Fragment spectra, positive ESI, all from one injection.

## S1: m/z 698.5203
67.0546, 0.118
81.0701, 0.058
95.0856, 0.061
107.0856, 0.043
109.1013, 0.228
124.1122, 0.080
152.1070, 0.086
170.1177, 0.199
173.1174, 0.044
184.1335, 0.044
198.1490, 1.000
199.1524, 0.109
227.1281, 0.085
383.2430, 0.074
Tentative formulas, best first: C39H72NO9+ (score 0.88, explains 94%). Top candidate: [M+H]+ of C39H71NO9. If C39H72NO9+: assigned ions: 383.2430 C21H35O6+, 227.1281 C12H19O4+, 198.1490 C11H20NO2+, 184.1335 C10H18NO2+, 173.1174 C9H17O3+, 170.1177 C9H16NO2+, 152.1070 C9H14NO+, 124.1122 C8H14N+, 109.1013 C8H13+, 107.0856 C8H11+, 95.0856 C7H11+, 81.0701 C6H9+, 67.0546 C5H7+. RT 7.2 min.

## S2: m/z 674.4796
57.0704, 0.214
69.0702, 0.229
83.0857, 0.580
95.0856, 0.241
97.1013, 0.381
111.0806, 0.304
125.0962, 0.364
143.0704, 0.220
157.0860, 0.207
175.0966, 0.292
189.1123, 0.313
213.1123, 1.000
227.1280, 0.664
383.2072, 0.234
Small ions: 157.0860 C8H13O3+, 143.0704 C7H11O3+, 125.0962 C8H13O+, 111.0806 C7H11O+, 97.1013 C7H13+, 95.0856 C7H11+, 83.0857 C6H11+, 69.0702 C5H9+, 57.0704 C4H9+. Tentative formulas, best first: C43H64NO5+ (score 0.15, explains 96%). RT 7.2 min.

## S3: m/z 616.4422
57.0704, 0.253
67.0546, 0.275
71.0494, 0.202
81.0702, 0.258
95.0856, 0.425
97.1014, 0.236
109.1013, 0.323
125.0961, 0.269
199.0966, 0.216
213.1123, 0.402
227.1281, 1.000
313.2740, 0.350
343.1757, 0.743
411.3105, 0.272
Ion formula probably C33H62NO9+. RT 7.1 min.
Peaks: 411.3105 C24H43O5+; 343.1757 C17H27O7+; 313.2740 C19H37O3+; 227.1281 C12H19O4+; 213.1123 C11H17O4+; 199.0966 C10H15O4+; 125.0961 C8H13O+; 109.1013 C8H13+; 97.1014 C7H13+; 95.0856 C7H11+; 81.0702 C6H9+; 71.0494 C4H7O+; 67.0546 C5H7+; 57.0704 C4H9+

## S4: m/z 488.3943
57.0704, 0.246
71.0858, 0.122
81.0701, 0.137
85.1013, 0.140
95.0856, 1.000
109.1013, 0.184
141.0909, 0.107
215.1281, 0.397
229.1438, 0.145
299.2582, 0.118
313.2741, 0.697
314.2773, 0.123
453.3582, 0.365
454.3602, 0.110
Ion formula probably C27H54NO6+. RT 7.0 min.
Peaks: 453.3582 C27H49O5+ (loss of H2O + NH3); 313.2741 C19H37O3+; 299.2582 C18H35O3+; 229.1438 C12H21O4+; 215.1281 C11H19O4+; 141.0909 C8H13O2+; 109.1013 C8H13+; 95.0856 C7H11+; 85.1013 C6H13+; 81.0701 C6H9+; 71.0858 C5H11+; 57.0704 C4H9+

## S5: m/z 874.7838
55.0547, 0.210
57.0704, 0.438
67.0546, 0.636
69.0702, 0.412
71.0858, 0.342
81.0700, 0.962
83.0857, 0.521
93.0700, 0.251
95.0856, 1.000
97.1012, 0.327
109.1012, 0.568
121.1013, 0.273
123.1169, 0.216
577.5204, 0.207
Ion formula probably C55H104NO6+. RT 7.0 min.
Peaks: 577.5204 C37H69O4+; 123.1169 C9H15+; 121.1013 C9H13+; 109.1012 C8H13+; 97.1012 C7H13+; 95.0856 C7H11+; 93.0700 C7H9+; 83.0857 C6H11+; 81.0700 C6H9+; 71.0858 C5H11+; 69.0702 C5H9+; 67.0546 C5H7+; 57.0704 C4H9+; 55.0547 C4H7+

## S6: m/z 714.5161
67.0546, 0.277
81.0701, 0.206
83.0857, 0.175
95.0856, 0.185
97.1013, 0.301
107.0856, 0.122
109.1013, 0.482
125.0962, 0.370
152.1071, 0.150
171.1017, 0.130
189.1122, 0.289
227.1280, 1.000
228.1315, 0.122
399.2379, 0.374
Ion formula probably C39H72NO10+. RT 7.0 min.
Peaks: 399.2379 C21H35O7+; 227.1280 C12H19O4+; 189.1122 C9H17O4+; 171.1017 C9H15O3+; 152.1071 C9H14NO+; 125.0962 C8H13O+; 109.1013 C8H13+; 107.0856 C8H11+; 97.1013 C7H13+; 95.0856 C7H11+; 83.0857 C6H11+; 81.0701 C6H9+; 67.0546 C5H7+

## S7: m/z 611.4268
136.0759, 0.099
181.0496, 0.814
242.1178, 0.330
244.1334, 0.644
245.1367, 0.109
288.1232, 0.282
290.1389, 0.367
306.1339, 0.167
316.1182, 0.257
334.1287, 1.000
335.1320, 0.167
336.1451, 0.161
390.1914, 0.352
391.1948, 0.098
Small ions: 136.0759 C8H10NO+. RT 6.9 min.

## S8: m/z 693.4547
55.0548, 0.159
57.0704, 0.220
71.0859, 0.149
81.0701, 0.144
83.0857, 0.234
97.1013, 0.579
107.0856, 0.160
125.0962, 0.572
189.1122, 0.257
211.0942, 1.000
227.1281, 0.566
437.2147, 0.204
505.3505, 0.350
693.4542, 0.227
Ion formula probably C37H66NaO10+. RT 7.1 min.
Peaks: 693.4542 C37H66NaO10+ precursor; 505.3505 C28H50NaO6+; 437.2147 C21H34NaO8+; 227.1281 C12H19O4+; 211.0942 C9H16NaO4+; 189.1122 C9H17O4+; 125.0962 C8H13O+; 107.0856 C8H11+; 97.1013 C7H13+; 83.0857 C6H11+; 81.0701 C6H9+; 71.0859 C5H11+; 57.0704 C4H9+; 55.0548 C4H7+

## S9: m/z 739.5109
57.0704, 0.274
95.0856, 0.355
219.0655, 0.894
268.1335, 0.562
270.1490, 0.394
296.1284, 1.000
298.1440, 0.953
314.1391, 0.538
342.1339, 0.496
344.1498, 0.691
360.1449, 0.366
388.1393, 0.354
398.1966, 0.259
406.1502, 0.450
Small ions: 95.0856 C7H11+, 57.0704 C4H9+. RT 7.2 min.

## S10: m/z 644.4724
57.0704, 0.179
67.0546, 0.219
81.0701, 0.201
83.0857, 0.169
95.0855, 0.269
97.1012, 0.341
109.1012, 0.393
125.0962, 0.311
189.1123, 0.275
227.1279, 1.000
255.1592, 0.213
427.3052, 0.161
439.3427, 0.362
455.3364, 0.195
Ion formula probably C35H66NO9+. RT 7.1 min.
Peaks: 455.3364 C26H47O6+; 439.3427 C26H47O5+; 427.3052 C24H43O6+; 255.1592 C14H23O4+; 227.1279 C12H19O4+; 189.1123 C9H17O4+; 125.0962 C8H13O+; 109.1012 C8H13+; 97.1012 C7H13+; 95.0855 C7H11+; 83.0857 C6H11+; 81.0701 C6H9+; 67.0546 C5H7+; 57.0704 C4H9+

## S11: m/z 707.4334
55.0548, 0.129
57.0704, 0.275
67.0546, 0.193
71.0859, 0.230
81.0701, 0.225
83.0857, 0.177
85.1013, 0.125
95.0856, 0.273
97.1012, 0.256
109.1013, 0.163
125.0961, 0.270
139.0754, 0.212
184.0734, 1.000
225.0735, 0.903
Small ions: 125.0961 C8H13O+, 109.1013 C8H13+, 97.1012 C7H13+, 95.0856 C7H11+, 85.1013 C6H13+, 83.0857 C6H11+, 81.0701 C6H9+, 71.0859 C5H11+, 67.0546 C5H7+, 57.0704 C4H9+, 55.0548 C4H7+. RT 6.9 min.

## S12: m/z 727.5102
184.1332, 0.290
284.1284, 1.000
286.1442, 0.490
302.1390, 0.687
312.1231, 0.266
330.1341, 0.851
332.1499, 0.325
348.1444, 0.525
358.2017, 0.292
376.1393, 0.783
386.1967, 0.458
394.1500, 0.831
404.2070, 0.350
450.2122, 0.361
No confident match or formula. RT 7.2 min.

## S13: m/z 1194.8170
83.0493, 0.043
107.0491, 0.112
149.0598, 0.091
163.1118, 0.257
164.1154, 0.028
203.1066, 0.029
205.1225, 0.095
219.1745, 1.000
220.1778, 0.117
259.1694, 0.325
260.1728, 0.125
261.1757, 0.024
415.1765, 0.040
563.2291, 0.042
[M+NH4]+ of C73H108O12, probably Antioxidant 1010, CC(C)(C)c1cc(CCC(=O)OCC(COC(=O)CCc2cc(C(C)(C)C)c(O)c(C(C)(C)C)c2)(COC(=O)CCc2cc(C(C)(C)C)c(O)c(C(C)(C)C)c2)COC(=O)CCc2cc(C(C)(C)C)c(O)c(C(C)(C)C)c2)cc(C(C)(C)C)c1O. RT 7.0 min.
Possible structures for C73H108O12 [M+NH4]+ (probability): Antioxidant 1010, CC(C)(C)c1cc(CCC(=O)OCC(COC(=O)CCc2cc(C(C)(C)C)c(O)c(C(C)(C)C)c2)(COC(=O)CCc2cc(C(C)(C)C)c(O)c(C(C)(C)C)c2)COC(=O)CCc2cc(C(C)(C)C)c(O)c(C(C)(C)C)c2)cc(C(C)(C)C)c1O, p=73%; something else, p=27%
Peaks: 415.1765 C23H27O7+; 259.1694 C17H23O2+; 219.1745 C15H23O+ (piece *Cc1cc(C(C)(C)C)c(O)c(C(C)(C)C)c1); 205.1225 C13H17O2+; 163.1118 C11H15O+; 149.0598 C9H9O2+; 107.0491 C7H7O+ hydroxybenzyl; 83.0493 C5H7O+

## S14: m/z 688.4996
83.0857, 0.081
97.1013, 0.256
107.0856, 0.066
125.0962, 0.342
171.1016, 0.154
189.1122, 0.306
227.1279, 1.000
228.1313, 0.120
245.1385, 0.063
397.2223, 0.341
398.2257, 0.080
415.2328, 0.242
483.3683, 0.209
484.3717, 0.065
Ion formula probably C37H70NO10+. RT 7.2 min.
Peaks: 483.3683 C28H51O6+; 415.2328 C21H35O8+; 245.1385 C12H21O5+; 227.1279 C12H19O4+; 189.1122 C9H17O4+; 171.1016 C9H15O3+; 125.0962 C8H13O+; 107.0856 C8H11+; 97.1013 C7H13+; 83.0857 C6H11+

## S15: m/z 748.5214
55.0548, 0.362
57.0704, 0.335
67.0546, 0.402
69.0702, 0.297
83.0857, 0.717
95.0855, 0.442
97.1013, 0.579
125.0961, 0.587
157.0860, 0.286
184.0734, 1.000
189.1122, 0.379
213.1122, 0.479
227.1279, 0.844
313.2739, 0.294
Small ions: 157.0860 C8H13O3+, 125.0961 C8H13O+, 97.1013 C7H13+, 95.0855 C7H11+, 83.0857 C6H11+, 69.0702 C5H9+, 67.0546 C5H7+, 57.0704 C4H9+, 55.0548 C4H7+. RT 6.9 min.

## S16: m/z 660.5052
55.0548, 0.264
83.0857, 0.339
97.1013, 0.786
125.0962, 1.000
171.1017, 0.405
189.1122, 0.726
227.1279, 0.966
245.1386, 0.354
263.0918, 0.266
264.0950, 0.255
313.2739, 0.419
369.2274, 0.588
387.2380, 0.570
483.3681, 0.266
Ion formula probably C36H70NO9+. RT 7.2 min.
Peaks: 483.3681 C28H51O6+; 387.2380 C20H35O7+; 313.2739 C19H37O3+; 263.0918 C14H15O5+; 245.1386 C12H21O5+; 227.1279 C12H19O4+; 189.1122 C9H17O4+; 171.1017 C9H15O3+; 125.0962 C8H13O+; 97.1013 C7H13+; 83.0857 C6H11+; 55.0548 C4H7+

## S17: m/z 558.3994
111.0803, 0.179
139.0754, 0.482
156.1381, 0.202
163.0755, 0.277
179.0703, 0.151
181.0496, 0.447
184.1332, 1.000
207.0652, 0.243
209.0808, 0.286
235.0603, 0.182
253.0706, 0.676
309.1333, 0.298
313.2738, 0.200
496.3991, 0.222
Small ions: 156.1381 C9H18NO+, 111.0803 C7H11O+. RT 6.9 min.

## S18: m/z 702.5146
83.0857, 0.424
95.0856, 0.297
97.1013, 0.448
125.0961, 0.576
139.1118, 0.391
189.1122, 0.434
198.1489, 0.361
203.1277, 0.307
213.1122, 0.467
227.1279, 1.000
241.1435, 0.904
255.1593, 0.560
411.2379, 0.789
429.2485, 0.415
Tentative formulas, best first: C38H72NO10+ (score 0.73, explains 93%). If C38H72NO10+: fragment formulas: 429.2485 C22H37O8+, 255.1593 C14H23O4+, 241.1435 C13H21O4+, 227.1279 C12H19O4+, 213.1122 C11H17O4+, 203.1277 C10H19O4+, 198.1489 C11H20NO2+, 189.1122 C9H17O4+, 139.1118 C9H15O+, 125.0961 C8H13O+, 97.1013 C7H13+, 95.0856 C7H11+, 83.0857 C6H11+. RT 7.2 min.

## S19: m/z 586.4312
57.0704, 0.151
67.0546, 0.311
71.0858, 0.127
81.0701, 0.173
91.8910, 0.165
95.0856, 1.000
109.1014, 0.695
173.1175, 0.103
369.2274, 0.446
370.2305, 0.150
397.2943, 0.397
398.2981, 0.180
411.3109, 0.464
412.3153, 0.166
Ion formula probably C32H60NO8+. RT 7.1 min.
Peaks: 411.3109 C24H43O5+; 397.2943 C23H41O5+; 369.2274 C20H33O6+; 173.1175 C9H17O3+; 109.1014 C8H13+; 95.0856 C7H11+; 81.0701 C6H9+; 71.0858 C5H11+; 67.0546 C5H7+; 57.0704 C4H9+

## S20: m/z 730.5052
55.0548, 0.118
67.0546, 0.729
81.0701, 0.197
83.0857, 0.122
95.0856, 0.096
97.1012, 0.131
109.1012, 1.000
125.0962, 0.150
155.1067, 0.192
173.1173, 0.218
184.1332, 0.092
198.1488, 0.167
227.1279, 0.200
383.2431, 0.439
Small ions: 173.1173 C9H17O3+, 155.1067 C9H15O2+, 125.0962 C8H13O+, 109.1012 C8H13+, 97.1012 C7H13+, 95.0856 C7H11+, 83.0857 C6H11+, 81.0701 C6H9+, 67.0546 C5H7+, 55.0548 C4H7+. Tentative formulas, best first: C46H68NO6+ (score 0.46, explains 93%). RT 7.2 min.

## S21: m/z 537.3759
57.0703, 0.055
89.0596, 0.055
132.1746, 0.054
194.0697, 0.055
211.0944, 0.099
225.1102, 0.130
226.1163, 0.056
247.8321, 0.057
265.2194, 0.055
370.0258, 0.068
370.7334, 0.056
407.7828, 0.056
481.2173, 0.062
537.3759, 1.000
Ion formula probably C29H54NaO7+. Another ion of the same compound would help confirm this. RT 7.0 min.

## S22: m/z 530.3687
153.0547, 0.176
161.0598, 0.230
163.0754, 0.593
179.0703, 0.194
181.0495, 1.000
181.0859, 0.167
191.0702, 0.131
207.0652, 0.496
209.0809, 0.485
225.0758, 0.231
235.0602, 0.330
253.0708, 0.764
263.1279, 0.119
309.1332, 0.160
C28H52NO8+; most likely C28H48O8 as [M+NH4]+. No structure assigned. RT 6.9 min.
Peaks: 263.1279 C15H19O4+; 253.0708 C12H13O6+; 235.0602 C12H11O5+; 225.0758 C11H13O5+; 209.0809 C11H13O4+; 207.0652 C11H11O4+; 191.0702 C11H11O3+; 181.0859 C10H13O3+; 181.0495 C9H9O4+; 179.0703 C10H11O3+; 163.0754 C10H11O2+; 161.0598 C10H9O2+; 153.0547 C8H9O3+

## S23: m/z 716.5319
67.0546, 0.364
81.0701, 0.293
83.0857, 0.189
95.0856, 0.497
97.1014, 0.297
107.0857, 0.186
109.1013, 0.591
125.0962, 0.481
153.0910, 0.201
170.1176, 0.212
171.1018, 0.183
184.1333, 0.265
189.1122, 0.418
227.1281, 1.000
Tentative formulas, best first: C39H74NO10+ (score 0.59, explains 96%). If C39H74NO10+: assigned ions: 227.1281 C12H19O4+, 189.1122 C9H17O4+, 184.1333 C10H18NO2+, 171.1018 C9H15O3+, 170.1176 C9H16NO2+, 153.0910 C9H13O2+, 125.0962 C8H13O+, 109.1013 C8H13+, 107.0857 C8H11+, 97.1014 C7H13+, 95.0856 C7H11+, 83.0857 C6H11+, 81.0701 C6H9+, 67.0546 C5H7+. RT 7.2 min.

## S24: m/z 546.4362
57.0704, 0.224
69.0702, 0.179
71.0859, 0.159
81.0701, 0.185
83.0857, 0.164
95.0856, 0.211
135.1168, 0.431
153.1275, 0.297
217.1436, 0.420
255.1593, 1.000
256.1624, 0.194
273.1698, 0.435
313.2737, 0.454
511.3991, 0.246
Ion formula probably C30H60NO7+. RT 7.1 min.
Peaks: 511.3991 C30H55O6+ (loss of H2O + NH3); 313.2737 C19H37O3+; 273.1698 C14H25O5+; 255.1593 C14H23O4+; 217.1436 C11H21O4+; 153.1275 C10H17O+; 135.1168 C10H15+; 95.0856 C7H11+; 83.0857 C6H11+; 81.0701 C6H9+; 71.0859 C5H11+; 69.0702 C5H9+; 57.0704 C4H9+

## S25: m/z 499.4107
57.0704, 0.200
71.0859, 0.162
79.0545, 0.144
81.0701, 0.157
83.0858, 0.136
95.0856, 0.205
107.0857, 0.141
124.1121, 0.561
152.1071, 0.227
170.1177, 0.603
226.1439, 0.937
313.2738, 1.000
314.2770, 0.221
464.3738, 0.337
Ion formula probably C28H55N2O5+. RT 7.1 min.
Peaks: 464.3738 C28H50NO4+ (loss of H2O + NH3); 313.2738 C19H37O3+; 226.1439 C12H20NO3+; 170.1177 C9H16NO2+; 152.1071 C9H14NO+; 124.1121 C8H14N+; 107.0857 C8H11+; 95.0856 C7H11+; 83.0858 C6H11+; 81.0701 C6H9+; 79.0545 C6H7+; 71.0859 C5H11+; 57.0704 C4H9+

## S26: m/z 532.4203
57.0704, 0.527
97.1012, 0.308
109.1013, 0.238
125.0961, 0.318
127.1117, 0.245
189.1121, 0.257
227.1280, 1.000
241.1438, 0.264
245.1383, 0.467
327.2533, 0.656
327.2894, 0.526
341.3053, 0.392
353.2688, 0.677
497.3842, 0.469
Ion formula probably C29H58NO7+. RT 7.1 min.
Peaks: 497.3842 C29H53O6+ (loss of H2O + NH3); 341.3053 C21H41O3+; 327.2894 C20H39O3+; 327.2533 C19H35O4+; 245.1383 C12H21O5+; 241.1438 C13H21O4+; 227.1280 C12H19O4+; 189.1121 C9H17O4+; 127.1117 C8H15O+; 125.0961 C8H13O+; 109.1013 C8H13+; 97.1012 C7H13+; 57.0704 C4H9+

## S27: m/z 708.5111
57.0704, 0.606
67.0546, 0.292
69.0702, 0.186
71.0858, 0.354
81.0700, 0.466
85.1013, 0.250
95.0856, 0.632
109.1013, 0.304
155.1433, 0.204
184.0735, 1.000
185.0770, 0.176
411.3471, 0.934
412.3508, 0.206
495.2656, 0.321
Small ions: 155.1433 C10H19O+, 109.1013 C8H13+, 95.0856 C7H11+, 85.1013 C6H13+, 81.0700 C6H9+, 71.0858 C5H11+, 69.0702 C5H9+, 67.0546 C5H7+, 57.0704 C4H9+. RT 7.0 min.

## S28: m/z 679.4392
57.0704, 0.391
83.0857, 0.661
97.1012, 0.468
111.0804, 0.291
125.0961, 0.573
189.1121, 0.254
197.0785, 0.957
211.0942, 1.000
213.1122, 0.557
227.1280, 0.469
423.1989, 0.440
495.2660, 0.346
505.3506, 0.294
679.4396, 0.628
Ion formula probably C36H64NaO10+. RT 7.1 min.
Peaks: 679.4396 C36H64NaO10+ precursor; 505.3506 C28H50NaO6+; 423.1989 C20H32NaO8+; 227.1280 C12H19O4+; 213.1122 C11H17O4+; 211.0942 C9H16NaO4+; 197.0785 C8H14NaO4+; 189.1121 C9H17O4+; 125.0961 C8H13O+; 111.0804 C7H11O+; 97.1012 C7H13+; 83.0857 C6H11+; 57.0704 C4H9+

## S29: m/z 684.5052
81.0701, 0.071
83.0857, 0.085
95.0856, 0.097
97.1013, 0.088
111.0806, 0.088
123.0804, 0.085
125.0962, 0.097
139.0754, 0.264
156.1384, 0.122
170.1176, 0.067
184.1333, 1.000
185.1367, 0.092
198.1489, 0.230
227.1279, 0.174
Tentative formulas, best first: C38H70NO9+ (score 0.76, explains 96%). If C38H70NO9+: assigned ions: 227.1279 C12H19O4+, 198.1489 C11H20NO2+, 184.1333 C10H18NO2+, 170.1176 C9H16NO2+, 156.1384 C9H18NO+, 139.0754 C8H11O2+, 125.0962 C8H13O+, 123.0804 C8H11O+, 111.0806 C7H11O+, 97.1013 C7H13+, 95.0856 C7H11+, 83.0857 C6H11+, 81.0701 C6H9+. RT 7.2 min.

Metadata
Source: Homo sapiens
Instrument: Q Exactive
Sample: material: human milk
Accession: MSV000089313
